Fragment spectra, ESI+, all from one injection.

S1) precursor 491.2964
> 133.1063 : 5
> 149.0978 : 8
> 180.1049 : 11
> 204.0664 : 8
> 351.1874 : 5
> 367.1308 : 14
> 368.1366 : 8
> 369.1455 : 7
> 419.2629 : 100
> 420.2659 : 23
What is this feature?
Ranked ion formulas (unconfirmed): C27H43N2O4S+ (80% of fragment height). RT 4.6 min.

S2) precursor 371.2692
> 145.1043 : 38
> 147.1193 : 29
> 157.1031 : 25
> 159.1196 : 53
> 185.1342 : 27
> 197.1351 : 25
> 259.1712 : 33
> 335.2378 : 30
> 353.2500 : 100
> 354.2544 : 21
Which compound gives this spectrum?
Low-mass fragments fit 157.1031 C12H13+. RT 4.7 min.

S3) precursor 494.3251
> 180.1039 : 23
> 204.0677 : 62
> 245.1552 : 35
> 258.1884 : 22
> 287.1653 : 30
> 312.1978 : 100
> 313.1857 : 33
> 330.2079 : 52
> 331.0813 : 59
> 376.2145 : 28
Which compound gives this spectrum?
Unknown. RT 4.8 min.

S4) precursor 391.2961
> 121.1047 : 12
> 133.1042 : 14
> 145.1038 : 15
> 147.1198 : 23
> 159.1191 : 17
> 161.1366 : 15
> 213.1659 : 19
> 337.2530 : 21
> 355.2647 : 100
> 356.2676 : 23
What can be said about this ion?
No annotation. RT 4.8 min.

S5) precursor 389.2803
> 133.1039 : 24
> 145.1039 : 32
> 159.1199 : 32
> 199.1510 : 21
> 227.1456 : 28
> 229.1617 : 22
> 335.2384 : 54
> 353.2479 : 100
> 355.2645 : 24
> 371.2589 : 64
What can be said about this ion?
Not annotated. RT 4.9 min.

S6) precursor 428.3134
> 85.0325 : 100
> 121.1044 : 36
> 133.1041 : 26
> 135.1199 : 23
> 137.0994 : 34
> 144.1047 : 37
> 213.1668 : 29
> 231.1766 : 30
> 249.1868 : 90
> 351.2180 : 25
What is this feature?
Unassigned. RT 5.1 min.

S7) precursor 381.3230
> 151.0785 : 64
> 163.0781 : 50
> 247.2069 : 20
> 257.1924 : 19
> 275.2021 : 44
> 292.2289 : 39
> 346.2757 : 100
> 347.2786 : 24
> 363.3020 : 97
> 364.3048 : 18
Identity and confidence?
Unassigned. RT 5.3 min.

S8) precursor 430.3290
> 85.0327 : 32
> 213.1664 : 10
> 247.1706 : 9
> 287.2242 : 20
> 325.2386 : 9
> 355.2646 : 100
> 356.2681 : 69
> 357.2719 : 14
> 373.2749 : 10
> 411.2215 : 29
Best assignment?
Not annotated. RT 5.4 min.

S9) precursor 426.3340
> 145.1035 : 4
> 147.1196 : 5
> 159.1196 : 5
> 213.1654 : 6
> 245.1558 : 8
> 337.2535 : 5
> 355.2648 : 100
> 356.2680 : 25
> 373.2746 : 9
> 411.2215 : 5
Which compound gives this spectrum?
Ranked ion formulas (unconfirmed): C23H44N3O4+ (59% of fragment height). RT 5.4 min.

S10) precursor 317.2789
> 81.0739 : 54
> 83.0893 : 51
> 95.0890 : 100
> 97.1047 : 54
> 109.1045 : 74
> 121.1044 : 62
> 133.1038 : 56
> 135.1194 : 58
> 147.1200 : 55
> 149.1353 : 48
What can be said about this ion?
Unassigned. RT 5.6 min.

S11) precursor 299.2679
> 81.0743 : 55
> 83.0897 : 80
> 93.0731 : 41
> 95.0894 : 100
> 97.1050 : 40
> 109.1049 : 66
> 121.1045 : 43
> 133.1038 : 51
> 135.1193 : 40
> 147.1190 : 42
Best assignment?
No confident match or formula. RT 5.6 min.

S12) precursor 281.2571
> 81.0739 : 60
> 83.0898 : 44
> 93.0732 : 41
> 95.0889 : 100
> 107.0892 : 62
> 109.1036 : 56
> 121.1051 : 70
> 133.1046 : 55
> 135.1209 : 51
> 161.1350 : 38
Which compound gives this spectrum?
No annotation. RT 5.6 min.

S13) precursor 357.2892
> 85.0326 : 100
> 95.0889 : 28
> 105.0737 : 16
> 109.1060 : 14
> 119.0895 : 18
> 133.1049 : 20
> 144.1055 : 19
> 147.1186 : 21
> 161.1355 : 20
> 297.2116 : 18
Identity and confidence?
Low-mass fragments fit 147.1186 C11H15+. RT 5.7 min.

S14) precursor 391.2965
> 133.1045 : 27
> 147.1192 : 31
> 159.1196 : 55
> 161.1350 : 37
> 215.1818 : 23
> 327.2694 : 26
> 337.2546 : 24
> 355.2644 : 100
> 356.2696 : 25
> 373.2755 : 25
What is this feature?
Not annotated. RT 5.7 min.

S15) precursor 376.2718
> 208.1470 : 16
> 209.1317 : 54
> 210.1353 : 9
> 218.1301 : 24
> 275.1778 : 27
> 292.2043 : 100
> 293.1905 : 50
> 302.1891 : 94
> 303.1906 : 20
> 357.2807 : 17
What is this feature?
Unassigned. RT 5.8 min.

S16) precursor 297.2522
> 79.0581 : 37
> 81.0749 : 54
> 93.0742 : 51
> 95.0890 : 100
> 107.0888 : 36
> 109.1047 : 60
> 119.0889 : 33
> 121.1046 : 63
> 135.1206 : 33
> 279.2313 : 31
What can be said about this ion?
No confident match or formula. RT 5.8 min.

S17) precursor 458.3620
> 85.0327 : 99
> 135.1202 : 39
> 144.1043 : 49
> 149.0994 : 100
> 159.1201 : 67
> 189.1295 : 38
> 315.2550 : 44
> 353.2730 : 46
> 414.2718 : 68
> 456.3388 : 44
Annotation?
Low-mass fragments fit 144.1043 C7H14NO2+. RT 5.9 min.

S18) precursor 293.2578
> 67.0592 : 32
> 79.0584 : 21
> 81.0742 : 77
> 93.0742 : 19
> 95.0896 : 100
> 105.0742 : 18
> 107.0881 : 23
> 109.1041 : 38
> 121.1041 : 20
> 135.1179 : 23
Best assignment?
Low-mass fragments fit 135.1179 C10H15+. RT 5.9 min.

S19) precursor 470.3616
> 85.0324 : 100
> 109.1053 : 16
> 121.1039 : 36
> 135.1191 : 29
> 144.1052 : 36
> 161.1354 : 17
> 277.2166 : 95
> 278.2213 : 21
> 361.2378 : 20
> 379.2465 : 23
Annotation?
Low-mass fragments fit 135.1191 C10H15+. RT 6.2 min.

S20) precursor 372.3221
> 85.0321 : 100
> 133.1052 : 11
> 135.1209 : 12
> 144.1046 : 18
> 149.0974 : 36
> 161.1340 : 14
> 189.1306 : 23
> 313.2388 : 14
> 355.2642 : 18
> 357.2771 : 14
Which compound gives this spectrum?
Low-mass fragments fit 161.1340 C12H17+. RT 6.3 min.

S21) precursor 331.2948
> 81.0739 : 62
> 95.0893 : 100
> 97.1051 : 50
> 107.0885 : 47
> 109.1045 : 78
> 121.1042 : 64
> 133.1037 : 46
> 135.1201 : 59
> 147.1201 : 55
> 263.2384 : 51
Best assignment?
No annotation. RT 6.4 min.

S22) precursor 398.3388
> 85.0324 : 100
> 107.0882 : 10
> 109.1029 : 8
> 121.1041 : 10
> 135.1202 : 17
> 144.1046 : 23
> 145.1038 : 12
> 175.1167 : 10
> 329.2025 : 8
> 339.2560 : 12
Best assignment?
Low-mass fragments fit 109.1029 C8H13+. RT 6.5 min.

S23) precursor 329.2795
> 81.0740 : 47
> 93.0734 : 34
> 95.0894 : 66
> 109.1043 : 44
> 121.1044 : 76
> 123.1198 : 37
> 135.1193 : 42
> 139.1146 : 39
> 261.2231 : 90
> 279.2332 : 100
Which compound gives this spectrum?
Unknown. RT 6.6 min.

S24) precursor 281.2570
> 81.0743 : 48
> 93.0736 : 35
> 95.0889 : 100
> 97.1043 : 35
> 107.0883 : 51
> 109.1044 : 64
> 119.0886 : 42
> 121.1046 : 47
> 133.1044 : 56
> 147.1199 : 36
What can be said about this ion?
No annotation. RT 6.8 min.

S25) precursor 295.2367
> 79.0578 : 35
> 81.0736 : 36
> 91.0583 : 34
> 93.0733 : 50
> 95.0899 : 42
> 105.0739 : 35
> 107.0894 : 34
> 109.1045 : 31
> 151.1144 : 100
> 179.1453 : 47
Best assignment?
Unknown. RT 6.9 min.

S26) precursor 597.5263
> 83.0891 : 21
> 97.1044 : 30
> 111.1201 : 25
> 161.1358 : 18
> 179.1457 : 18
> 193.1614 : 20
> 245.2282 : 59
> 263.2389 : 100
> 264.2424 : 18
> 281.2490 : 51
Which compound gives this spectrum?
Not annotated. RT 6.9 min.

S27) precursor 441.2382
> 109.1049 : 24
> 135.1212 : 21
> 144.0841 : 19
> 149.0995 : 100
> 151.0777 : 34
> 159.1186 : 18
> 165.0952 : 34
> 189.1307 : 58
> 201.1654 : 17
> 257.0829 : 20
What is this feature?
Low-mass fragments fit 159.1186 C12H15+. RT 7.0 min.

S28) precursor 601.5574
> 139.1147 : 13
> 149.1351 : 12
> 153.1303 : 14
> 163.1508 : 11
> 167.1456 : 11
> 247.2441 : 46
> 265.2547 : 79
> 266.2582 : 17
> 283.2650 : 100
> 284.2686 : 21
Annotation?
Ranked ion formulas (unconfirmed): C40H73O3+ (50% of fragment height). If right, neutral C40H72O3, [M+H]+. Assuming C40H73O3+: peaks explained: 283.2650 C18H35O2+, 265.2547 C18H33O+, 247.2441 C18H31+, 167.1456 C11H19O+. RT 7.3 min.

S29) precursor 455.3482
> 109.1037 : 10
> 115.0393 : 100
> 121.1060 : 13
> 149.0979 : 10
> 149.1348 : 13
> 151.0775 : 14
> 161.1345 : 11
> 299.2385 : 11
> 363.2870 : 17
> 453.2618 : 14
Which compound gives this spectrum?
Low-mass fragments fit 161.1345 C12H17+, 149.1348 C11H17+. Ranked ion formulas (unconfirmed): C25H47N2O5+ (55% of fragment height). RT 7.3 min.

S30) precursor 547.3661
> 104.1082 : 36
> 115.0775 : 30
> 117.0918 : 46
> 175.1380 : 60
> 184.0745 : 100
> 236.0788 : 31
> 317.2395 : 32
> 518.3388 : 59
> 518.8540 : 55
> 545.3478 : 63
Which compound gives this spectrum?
Low-mass fragments fit 115.0775 C6H11O2+, 104.1082 C5H14NO+. RT 7.4 min.

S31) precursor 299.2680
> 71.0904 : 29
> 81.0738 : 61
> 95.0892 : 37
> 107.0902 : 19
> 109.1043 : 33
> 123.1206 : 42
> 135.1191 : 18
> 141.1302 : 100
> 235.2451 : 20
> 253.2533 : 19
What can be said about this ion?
Unassigned. RT 7.4 min.

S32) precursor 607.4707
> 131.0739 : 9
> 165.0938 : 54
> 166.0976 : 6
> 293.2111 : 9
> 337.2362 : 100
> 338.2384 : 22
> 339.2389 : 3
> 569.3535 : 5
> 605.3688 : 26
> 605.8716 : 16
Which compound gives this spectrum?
Best ion formula, uncertain: C38H64NaO4+. Another ion of the same compound would help confirm this. RT 7.5 min.

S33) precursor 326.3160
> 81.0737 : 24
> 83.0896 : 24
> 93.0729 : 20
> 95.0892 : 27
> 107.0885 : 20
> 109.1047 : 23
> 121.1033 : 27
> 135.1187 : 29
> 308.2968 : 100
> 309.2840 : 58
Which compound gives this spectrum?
Low-mass fragments fit 121.1033 C9H13+. RT 7.7 min.

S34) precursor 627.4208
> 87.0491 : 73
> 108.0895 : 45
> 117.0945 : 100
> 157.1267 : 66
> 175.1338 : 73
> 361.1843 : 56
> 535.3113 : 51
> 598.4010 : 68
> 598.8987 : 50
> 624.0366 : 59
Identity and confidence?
Unassigned. RT 7.8 min.

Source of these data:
Sample origin: Mus musculus
Mass spectrometer: impact
Extract: 50% methanol
Health: Chagas disease (infected)
Infection phase: post
Treatment: Trypanosoma cruzi infection (CL+Luc)
Time: day 49 post-infection
Latitude and longitude as deposited: 32.84 N, 117.26 W
Material: feces
Method: LC-MS C18 positive ESI, maXis Impact
Tags: Chagas, fecal, Trypanosoma cruzi
MassIVE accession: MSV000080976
